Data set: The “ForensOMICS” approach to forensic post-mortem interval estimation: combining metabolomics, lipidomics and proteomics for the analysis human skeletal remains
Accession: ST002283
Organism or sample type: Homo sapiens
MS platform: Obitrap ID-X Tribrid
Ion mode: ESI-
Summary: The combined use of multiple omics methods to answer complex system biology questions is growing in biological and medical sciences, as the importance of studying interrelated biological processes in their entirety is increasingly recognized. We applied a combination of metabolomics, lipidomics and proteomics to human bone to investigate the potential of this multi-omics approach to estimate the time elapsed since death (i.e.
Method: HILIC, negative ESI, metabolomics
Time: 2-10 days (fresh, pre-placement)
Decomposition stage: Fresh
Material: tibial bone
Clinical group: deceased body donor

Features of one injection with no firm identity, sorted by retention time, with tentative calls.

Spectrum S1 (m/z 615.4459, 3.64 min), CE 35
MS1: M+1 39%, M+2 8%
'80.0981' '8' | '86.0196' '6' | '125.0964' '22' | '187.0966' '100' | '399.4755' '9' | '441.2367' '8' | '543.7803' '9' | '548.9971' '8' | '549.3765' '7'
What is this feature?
Tentative formulas, best first: C34H63O9- (score 0.85, explains 51%). Under C34H63O9-: main product ions: 549.3765 C32H53O7-, 187.0966 C9H15O4-, 125.0964 C8H13O-.

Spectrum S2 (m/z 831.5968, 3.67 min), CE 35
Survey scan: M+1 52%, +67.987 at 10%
'197.1179' '9' (C11H17O3-) | '225.1116' '10' (C12H17O4-) | '255.2314' '11' (C16H31O2-) | '293.2095' '7' | '295.2258' '9' (C18H31O3-) | '340.9387' '6' | '387.1951' '6' (C26H27O3-) | '455.8802' '6' | '567.3561' '6' | '831.5963' '100' (C47H84NaO10- (precursor))
Identity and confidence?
Ion formula probably C47H84NaO10-. This ion alone may not settle the call. Confidence 0.62.

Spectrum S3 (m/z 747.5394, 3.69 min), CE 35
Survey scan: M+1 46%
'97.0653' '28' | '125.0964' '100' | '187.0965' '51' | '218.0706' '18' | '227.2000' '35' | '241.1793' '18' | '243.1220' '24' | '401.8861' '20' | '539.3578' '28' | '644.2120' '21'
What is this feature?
No annotation.

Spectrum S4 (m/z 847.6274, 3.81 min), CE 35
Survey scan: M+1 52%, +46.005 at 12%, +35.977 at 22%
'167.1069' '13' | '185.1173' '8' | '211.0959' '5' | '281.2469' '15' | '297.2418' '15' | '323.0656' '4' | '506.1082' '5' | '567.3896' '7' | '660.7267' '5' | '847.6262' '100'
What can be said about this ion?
No annotation.

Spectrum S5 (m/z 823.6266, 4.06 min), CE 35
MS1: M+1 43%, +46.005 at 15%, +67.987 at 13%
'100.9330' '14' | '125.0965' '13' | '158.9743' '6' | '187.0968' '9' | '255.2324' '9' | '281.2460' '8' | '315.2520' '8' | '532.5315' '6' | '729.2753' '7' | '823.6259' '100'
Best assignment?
No confident match or formula.

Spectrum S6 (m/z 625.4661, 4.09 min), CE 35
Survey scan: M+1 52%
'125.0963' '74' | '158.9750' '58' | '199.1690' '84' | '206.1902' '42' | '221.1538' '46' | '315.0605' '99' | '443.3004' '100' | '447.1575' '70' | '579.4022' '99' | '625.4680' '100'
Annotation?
Ion formula probably C36H65O8-.

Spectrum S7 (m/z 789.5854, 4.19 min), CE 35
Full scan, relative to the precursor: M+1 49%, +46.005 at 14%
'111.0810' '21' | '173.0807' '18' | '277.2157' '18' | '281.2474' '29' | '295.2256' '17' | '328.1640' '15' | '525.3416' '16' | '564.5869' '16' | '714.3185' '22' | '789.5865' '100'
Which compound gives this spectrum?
Ion formula probably C47H81O9-. A better scan would help confirm this.

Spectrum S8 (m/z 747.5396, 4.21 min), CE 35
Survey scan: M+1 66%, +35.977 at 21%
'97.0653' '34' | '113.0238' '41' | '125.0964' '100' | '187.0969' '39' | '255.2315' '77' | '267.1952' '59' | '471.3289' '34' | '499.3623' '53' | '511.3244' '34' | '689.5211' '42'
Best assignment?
No confident match or formula.

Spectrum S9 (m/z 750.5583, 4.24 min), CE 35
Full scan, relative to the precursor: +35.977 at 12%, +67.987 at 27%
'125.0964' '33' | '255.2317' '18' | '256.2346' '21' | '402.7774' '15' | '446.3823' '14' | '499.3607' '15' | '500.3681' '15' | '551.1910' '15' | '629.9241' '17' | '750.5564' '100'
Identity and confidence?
Unassigned.

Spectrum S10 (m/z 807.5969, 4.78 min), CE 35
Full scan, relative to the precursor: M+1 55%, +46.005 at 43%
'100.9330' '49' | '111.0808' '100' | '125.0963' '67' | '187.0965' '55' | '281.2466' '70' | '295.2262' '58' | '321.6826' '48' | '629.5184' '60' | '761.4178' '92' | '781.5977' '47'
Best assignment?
Unknown.

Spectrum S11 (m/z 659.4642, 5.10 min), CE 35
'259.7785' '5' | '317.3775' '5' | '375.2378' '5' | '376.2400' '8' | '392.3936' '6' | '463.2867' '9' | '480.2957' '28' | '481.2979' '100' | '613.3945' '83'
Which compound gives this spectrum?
Ion formula probably C36H68O8P-. This ion alone may not settle the call. Much of the strong signal is not assigned to this ion. The spectrum may be mixed.

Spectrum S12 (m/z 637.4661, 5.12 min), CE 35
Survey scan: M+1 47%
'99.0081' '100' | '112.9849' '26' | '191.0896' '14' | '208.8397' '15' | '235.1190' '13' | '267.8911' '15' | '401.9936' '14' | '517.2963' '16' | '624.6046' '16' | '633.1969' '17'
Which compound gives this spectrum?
Ion formula probably C37H65O8-. Much of the strong signal is not assigned to this ion.

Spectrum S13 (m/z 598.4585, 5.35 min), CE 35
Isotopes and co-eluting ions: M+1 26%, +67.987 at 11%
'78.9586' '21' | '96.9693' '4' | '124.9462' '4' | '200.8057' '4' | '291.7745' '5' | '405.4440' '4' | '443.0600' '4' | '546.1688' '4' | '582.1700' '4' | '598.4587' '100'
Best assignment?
Tentative formulas, best first: C34H65NO5P- (score 0.28, explains 38%).

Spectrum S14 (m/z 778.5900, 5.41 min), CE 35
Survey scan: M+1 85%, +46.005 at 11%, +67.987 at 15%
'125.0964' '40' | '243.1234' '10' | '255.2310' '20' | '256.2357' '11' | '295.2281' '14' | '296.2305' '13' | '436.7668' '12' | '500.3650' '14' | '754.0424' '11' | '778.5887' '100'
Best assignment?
The ion is C46H81O9-. What was isolated is the M+1 isotope of that ion.

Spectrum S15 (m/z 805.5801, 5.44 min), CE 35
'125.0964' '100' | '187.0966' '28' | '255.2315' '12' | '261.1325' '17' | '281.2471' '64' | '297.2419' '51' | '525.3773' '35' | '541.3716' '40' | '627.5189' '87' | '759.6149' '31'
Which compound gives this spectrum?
Unknown. The spectrum may be mixed.

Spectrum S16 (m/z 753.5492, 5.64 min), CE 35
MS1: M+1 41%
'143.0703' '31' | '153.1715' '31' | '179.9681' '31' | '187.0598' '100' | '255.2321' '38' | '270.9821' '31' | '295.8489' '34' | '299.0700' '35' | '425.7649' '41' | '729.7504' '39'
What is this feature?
Ion formula probably C43H77O10-. Much of the strong signal is not assigned to this ion.

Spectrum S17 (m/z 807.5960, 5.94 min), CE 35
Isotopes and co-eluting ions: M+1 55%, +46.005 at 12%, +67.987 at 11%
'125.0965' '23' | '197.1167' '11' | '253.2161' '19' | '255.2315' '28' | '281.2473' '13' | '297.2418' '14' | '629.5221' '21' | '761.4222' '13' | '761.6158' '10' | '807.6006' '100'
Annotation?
Unknown.

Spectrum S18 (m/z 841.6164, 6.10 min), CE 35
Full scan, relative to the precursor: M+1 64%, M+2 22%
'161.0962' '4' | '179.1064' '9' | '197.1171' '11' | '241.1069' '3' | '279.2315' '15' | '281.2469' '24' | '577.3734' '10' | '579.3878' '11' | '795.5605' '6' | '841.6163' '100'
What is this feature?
No annotation.

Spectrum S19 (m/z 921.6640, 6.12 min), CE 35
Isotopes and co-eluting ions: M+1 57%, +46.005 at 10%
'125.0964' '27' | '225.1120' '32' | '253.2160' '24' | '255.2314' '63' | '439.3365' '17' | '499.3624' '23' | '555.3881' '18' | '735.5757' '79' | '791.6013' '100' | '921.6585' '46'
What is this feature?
Unassigned.

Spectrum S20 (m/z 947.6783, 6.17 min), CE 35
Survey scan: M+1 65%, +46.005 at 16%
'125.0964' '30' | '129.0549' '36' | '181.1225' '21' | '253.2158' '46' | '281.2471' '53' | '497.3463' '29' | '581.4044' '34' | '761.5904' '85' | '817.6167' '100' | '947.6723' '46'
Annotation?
Unassigned.

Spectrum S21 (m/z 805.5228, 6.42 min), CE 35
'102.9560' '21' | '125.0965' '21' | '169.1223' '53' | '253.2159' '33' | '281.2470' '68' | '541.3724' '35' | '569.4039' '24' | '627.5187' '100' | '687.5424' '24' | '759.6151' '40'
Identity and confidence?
Unassigned. The spectrum may be mixed.

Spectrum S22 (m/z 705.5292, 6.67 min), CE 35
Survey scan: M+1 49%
'113.0246' '100' (C5H5O3-) | '131.0352' '7' (C5H7O4-) | '253.2179' '13' | '281.2491' '15' | '441.2870' '11' | '469.3191' '18' | '705.5339' '39' (C42H73O8- (precursor))
Best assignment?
Ion formula probably C42H73O8-.

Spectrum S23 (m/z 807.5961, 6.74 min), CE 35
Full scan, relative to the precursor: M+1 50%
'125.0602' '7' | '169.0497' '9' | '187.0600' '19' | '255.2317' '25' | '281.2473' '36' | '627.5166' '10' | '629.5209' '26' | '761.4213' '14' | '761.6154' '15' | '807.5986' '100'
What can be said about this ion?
Unassigned.

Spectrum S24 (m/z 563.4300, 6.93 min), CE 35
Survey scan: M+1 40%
'101.0602' '18' (C5H9O2-) | '135.8449' '13' | '139.0757' '47' (C8H11O2-) | '158.9747' '13' | '167.0701' '21' (C9H11O3-) | '173.8226' '12' | '183.1376' '26' (C11H19O2-) | '437.0362' '13' | '437.3598' '13' | '563.4309' '100' (C34H59O6- (precursor))
What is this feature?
Ion formula probably C34H59O6-. Confidence 0.56.
Structure candidates for C34H60O6 [M-H]-, most likely first: 0.15 C=C(CCCCCCCC)C(=O)OC1CC(O)C(CCC(O)CCCCC)C1CC=CCCCC(=O)OC(C)C | 0.06 C=C(CCCCCCCC)C(=O)OC1CC(O)C(CC=CCCCC(=O)OC(C)C)C1CCC(O)CCCCC | 0.06 C=CC(CCCCCCC)C(=O)OC1CC(O)C(CCC(O)CCCCC)C1CC=CCCCC(=O)OC(C)C | 0.05 C=CC(CCCCCCC)C(=O)OC1CC(O)C(CC=CCCCC(=O)OC(C)C)C1CCC(O)CCCCC | 0.68 none of these

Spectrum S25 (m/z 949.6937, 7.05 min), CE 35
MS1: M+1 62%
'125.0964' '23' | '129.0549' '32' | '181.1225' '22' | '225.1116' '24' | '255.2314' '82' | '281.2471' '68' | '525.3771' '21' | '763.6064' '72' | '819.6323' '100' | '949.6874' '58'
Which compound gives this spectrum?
Unassigned.

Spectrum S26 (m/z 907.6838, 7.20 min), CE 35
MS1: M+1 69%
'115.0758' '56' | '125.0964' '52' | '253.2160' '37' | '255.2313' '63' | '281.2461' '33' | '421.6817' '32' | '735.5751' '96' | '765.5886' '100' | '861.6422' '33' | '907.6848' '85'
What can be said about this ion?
Neutral losses: C2H6O to 861.6422.

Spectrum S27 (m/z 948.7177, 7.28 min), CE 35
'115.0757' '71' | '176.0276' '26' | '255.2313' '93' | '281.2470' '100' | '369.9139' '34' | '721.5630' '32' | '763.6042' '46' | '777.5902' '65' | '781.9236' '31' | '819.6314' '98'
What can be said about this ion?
Unassigned.

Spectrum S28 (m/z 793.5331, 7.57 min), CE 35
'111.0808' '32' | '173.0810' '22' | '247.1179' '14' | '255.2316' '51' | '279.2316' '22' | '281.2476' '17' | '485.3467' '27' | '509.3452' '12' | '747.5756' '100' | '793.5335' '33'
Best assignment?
No annotation.

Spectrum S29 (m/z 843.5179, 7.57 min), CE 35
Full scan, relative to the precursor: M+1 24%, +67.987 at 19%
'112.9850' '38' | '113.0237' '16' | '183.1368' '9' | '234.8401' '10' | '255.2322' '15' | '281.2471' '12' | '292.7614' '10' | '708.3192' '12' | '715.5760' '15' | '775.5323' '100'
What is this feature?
Unknown.

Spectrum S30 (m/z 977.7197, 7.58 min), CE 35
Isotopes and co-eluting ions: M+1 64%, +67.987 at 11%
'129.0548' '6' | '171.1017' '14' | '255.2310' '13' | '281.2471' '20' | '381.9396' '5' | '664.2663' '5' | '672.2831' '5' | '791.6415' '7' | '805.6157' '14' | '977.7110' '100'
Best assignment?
Unknown.
